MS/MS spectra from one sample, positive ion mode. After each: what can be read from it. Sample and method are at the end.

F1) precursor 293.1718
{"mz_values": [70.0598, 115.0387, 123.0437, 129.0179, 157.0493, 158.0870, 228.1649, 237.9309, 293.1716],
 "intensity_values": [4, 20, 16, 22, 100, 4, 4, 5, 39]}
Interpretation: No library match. Tentative formulas, best first: C15H26NaO4+, score 0.13. Fragments with one fitting formula: 157.0493 C7H9O4+, 115.0387 C5H7O3+. Elutes at 401 s.

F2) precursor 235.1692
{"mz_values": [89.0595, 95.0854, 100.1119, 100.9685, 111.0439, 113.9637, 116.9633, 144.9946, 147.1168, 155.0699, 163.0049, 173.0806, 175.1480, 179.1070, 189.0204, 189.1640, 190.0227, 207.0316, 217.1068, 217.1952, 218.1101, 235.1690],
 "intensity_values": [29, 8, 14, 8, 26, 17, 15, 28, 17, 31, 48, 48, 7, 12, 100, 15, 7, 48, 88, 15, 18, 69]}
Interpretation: Tentative composition C15H23O2+. Some main peaks are unassigned, so the spectrum may be mixed. Elutes at 405 s.

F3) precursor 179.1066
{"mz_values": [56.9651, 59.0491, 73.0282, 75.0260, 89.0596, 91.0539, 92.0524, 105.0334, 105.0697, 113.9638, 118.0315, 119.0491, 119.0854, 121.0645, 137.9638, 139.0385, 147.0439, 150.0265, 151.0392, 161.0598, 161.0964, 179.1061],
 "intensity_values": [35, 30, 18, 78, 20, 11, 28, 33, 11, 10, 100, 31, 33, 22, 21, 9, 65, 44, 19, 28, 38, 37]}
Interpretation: C11H15O2+; most likely C11H14O2 as [M+H]+. No structure assigned. Some main peaks are unassigned, so the spectrum may be mixed. Elutes at 441 s.

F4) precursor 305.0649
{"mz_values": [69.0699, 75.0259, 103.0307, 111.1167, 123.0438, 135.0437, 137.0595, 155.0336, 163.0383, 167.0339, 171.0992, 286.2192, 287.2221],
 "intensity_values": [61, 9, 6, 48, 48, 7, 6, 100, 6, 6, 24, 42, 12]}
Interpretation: C15H13O7+; most likely C15H12O7 as [M+H]+. No structure assigned. Elutes at 443 s.

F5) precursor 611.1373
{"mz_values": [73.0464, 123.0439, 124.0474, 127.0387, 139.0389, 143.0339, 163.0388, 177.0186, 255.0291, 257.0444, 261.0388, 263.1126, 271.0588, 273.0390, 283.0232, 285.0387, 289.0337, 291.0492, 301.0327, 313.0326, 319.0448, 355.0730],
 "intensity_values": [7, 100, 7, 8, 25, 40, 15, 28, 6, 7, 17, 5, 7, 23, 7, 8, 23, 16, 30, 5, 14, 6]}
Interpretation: Tentative composition C30H27O14+. Elutes at 444 s.
Peaks:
- 123.0439 C7H7O2+
- 127.0387 C6H7O3+
- 139.0389 C7H7O3+
- 143.0339 C6H7O4+
- 163.0388 C9H7O3+
- 177.0186 C9H5O4+
- 257.0444 C14H9O5+
- 261.0388 C13H9O6+
- 271.0588 C15H11O5+
- 273.0390 C14H9O6+
- 285.0387 C15H9O6+
- 289.0337 C14H9O7+
- 291.0492 C14H11O7+
- 301.0327 C15H9O7+
- 313.0326 C16H9O7+
- 319.0448 C15H11O8+

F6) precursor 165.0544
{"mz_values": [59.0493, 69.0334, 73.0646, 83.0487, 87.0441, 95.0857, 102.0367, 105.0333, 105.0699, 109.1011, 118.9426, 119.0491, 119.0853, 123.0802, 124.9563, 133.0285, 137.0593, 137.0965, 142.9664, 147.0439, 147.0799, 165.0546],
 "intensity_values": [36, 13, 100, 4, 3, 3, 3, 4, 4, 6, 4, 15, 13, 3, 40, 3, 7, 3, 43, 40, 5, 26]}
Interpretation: The ion is C9H9O3+. Elutes at 450 s.

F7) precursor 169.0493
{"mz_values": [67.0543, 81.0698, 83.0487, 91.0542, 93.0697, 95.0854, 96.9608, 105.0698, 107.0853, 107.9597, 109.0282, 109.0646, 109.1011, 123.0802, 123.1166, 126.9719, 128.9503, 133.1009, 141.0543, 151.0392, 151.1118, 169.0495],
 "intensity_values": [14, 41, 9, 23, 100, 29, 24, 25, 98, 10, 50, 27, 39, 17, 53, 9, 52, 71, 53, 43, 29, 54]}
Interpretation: C8H9O4+; most likely C8H8O4 as [M+H]+. No structure assigned. Elutes at 451 s.

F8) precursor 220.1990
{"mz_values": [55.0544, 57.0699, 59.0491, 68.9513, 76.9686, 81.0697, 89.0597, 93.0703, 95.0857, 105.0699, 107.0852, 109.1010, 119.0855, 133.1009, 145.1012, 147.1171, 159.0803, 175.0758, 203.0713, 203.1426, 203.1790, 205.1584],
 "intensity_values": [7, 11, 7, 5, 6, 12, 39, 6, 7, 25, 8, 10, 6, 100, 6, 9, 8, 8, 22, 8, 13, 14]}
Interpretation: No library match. No confident formula. Elutes at 462 s.

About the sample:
The study covers: Aspergillaceae sp., Meruliaceae sp.
Mass spectrometer: Q Exactive Plus
Material: unwetted wood shavings
Extract: 50/50 methanol/water
Study: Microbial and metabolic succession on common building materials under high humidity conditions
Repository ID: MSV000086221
